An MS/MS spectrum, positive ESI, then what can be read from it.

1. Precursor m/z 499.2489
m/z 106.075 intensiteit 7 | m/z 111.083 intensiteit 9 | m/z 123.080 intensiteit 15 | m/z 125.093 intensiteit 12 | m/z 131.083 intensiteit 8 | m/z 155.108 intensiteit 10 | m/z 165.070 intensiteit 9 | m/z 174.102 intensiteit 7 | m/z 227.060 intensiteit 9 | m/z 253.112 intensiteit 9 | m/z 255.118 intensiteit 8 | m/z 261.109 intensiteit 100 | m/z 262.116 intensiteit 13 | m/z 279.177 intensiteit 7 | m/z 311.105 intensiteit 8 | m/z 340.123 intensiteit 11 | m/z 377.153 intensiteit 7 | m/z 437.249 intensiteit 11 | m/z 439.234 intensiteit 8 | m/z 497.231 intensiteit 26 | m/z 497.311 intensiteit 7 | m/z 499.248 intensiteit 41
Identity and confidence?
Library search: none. Formula: undetermined. Small ions: 174.102 C10H12N3+, 155.108 C9H15O2+. tR 4.3 min.

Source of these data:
Species named by the depositors: Homo sapiens
Acquired on: maXis
Preparation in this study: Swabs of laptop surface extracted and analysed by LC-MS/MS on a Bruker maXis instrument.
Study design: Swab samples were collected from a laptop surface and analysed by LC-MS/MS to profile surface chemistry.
Sample: setting: laptop surface; material: laptop surface swab
Dataset: laptop v3
